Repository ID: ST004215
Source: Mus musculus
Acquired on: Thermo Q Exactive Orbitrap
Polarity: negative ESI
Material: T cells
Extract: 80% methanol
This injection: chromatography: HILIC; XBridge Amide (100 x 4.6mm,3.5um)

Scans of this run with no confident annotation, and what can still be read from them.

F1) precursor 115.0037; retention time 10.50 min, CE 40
59.014 8 C2H3O2- (loss of C2O2)
71.014 100 C3H3O2- (loss of CO2)
71.050 24
72.046 10
73.041 16
74.025 37
115.004 13 C4H3O4- (precursor)
Annotation: [M-H]- of C4H4O4; best candidate, uncertain: Fumaric acid, O=C(O)C=CC(=O)O. (p = 0.51).
Candidates for C4H4O4 [M-H]-, with the chance of each: Fumaric acid, O=C(O)C=CC(=O)O: 0.51; 5,5-dihydroxyfuran-2-one, O=C1C=CC(O)(O)O1: 0.08; 3-hydroxy-4-oxobut-2-enoic acid, O=CC(O)=CC(=O)O: 0.08; other: 0.33

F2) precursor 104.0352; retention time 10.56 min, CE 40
72.009 64 C2H2NO2- (loss of CH4O)
74.025 100 C2H4NO2- (loss of CH2O)
104.035 58 C3H6NO3- (precursor)
Annotation: [M-H]- of C3H7NO3; a weak lead is SERINE, NC(CO)C(=O)O or something close to it. (p = 0.52).
Candidates for C3H7NO3 [M-H]-, with the chance of each: SERINE, NC(CO)C(=O)O: 0.48; 2,3-dihydroxypropanamide, NC(=O)C(O)CO: 0.12; other: 0.40

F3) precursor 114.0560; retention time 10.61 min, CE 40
64.093 2
66.035 2 C4H4N- (loss of CH4O2)
71.014 4 C3H3O2- (loss of C2H5N)
74.925 2
114.056 100 C5H8NO2- (precursor)
Annotation: Ion C5H8NO2-, likely [M-H]- of C5H9NO2; structure open. (p = 0.86)

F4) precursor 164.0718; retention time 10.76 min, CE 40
72.009 35 C2H2NO2- (loss of C7H8)
91.055 6 C7H7- (*Cc1ccccc1)
103.055 39 C8H7- (loss of CH3NO2)
147.045 100 C9H7O2- (loss of NH3)
148.048 5
164.072 31 C9H10NO2- (precursor)
Annotation: [M-H]- of C9H11NO2, probably Phenylalanine, NC(Cc1ccccc1)C(=O)O. Class: Carboxylic acids and derivatives. (p = 0.73).
Candidates for C9H11NO2 [M-H]-, with the chance of each: Phenylalanine, NC(Cc1ccccc1)C(=O)O: 0.73; other: 0.27

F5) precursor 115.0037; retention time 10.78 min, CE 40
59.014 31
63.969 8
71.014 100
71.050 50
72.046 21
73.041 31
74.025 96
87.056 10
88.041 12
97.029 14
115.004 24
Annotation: [M-H]- of C4H4O4; best candidate, uncertain: Fumaric acid, O=C(O)C=CC(=O)O.

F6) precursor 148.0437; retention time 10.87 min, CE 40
59.014 6 C2H3O2- (loss of C3H7NS)
70.030 82 C3H4NO- (loss of C2H6OS)
72.046 23 C3H6NO- (loss of C2H4OS)
86.025 17 C3H4NO2- (loss of C2H6S)
88.041 20 C3H6NO2- (loss of C2H4S)
100.040 20 C4H6NO2- (loss of CH4S)
120.067 100
130.051 13
148.043 4 C5H10NO2S- (precursor)
Annotation: Ion formula C5H10NO2S-; adduct and structure open. (p = 0.94) The spectrum may be mixed.

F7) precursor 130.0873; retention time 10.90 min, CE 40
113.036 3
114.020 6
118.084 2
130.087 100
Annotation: Best ion formula, uncertain: C6H12NO2-.

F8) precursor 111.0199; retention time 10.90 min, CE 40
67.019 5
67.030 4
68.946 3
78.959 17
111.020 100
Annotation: Ion formula C4H3N2O2-; adduct and structure open.

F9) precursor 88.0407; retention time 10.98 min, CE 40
59.014 2 C2H3O2- (loss of CH3N)
71.014 7 C3H3O2- (loss of NH3)
86.025 1
88.041 100 C3H6NO2- (precursor)
Annotation: Ion C3H6NO2-, likely [M-H]- of C3H7NO2; structure open. (p = 0.78).
Candidates for C3H7NO2 [M-H]-, with the chance of each: Alanine, CC(N)C(=O)O: 0.30; 1-aminoprop-2-ene-1,2-diol, C=C(O)C(N)O: 0.06; other: 0.64

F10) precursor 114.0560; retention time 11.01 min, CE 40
70.030 2 C3H4NO- (loss of C2H4O)
71.014 2 C3H3O2- (loss of C2H5N)
78.987 2
86.025 3 C3H4NO2- (loss of C2H4)
114.056 100 C5H8NO2- (precursor)
Annotation: Ion C5H8NO2-, likely [M-H]- of C5H9NO2; structure open. (p = 0.88).
Candidates for C5H9NO2 [M-H]-, with the chance of each: 1,3-dimethylaziridine-2-carboxylic acid, CC1C(C(=O)O)N1C: 0.08; 4-hydroxy-2-methylpyrrolidin-3-one, CC1NCC(O)C1=O: 0.03; 1-ethylaziridine-2-carboxylic acid, CCN1CC1C(=O)O: 0.03; other: 0.86

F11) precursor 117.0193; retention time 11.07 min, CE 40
59.014 22 C2H3O2- acetate or sugar cross-ring ion
71.050 15
72.009 4
73.030 100 C3H5O2- (loss of CO2)
74.025 10
75.009 11 C2H3O3- (loss of C2H2O)
99.009 8 C4H3O3- (loss of H2O)
117.019 29 C4H5O4- (precursor)
Annotation: [M-H]- of C4H6O4, probably Succinic acid, O=C(O)CCC(=O)O. (p = 0.77) The spectrum may be mixed.
Candidates for C4H6O4 [M-H]-, with the chance of each: Succinic acid, O=C(O)CCC(=O)O: 0.77; other: 0.23

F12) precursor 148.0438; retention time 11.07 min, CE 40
70.030 84 C3H4NO- (loss of C2H6OS)
72.046 19 C3H6NO- (loss of C2H4OS)
86.025 17 C3H4NO2- (loss of C2H6S)
88.040 18 C3H6NO2- (loss of C2H4S)
100.040 13 C4H6NO2- (loss of CH4S)
120.067 100
130.051 14
148.043 10 C5H10NO2S- (precursor)
Annotation: Ion formula C5H10NO2S-; adduct and structure open. (p = 0.94) The spectrum may be mixed.

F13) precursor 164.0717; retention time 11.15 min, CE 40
72.009 42 C2H2NO2- (loss of C7H8)
103.055 42 C8H7- (loss of CH3NO2)
119.050 4 C8H7O- (loss of CH3NO)
147.045 100 C9H7O2- (loss of NH3)
148.048 4
164.072 44 C9H10NO2- (precursor)
Annotation: [M-H]- of C9H11NO2, probably Phenylalanine, NC(Cc1ccccc1)C(=O)O. (p = 0.73).
Candidates for C9H11NO2 [M-H]-, with the chance of each: Phenylalanine, NC(Cc1ccccc1)C(=O)O: 0.73; other: 0.27

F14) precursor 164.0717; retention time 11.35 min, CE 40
72.009 34 C2H2NO2- (loss of C7H8)
103.055 39 C8H7- (loss of CH3NO2)
147.045 100 C9H7O2- (loss of NH3)
164.072 35 C9H10NO2- (precursor)
Annotation: [M-H]- of C9H11NO2, probably Phenylalanine, NC(Cc1ccccc1)C(=O)O. (p = 0.73).
Candidates for C9H11NO2 [M-H]-, with the chance of each: Phenylalanine, NC(Cc1ccccc1)C(=O)O: 0.73; other: 0.27

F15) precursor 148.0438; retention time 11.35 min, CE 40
70.030 88 C3H4NO- (loss of C2H6OS)
72.046 22 C3H6NO- (loss of C2H4OS)
86.025 14 C3H4NO2- (loss of C2H6S)
88.041 21 C3H6NO2- (loss of C2H4S)
100.040 9 C4H6NO2- (loss of CH4S)
120.067 100
130.051 7
Annotation: Ion formula C5H10NO2S-; adduct and structure open. Class: Carboxylic acids and derivatives. (p = 0.94) The spectrum may be mixed.
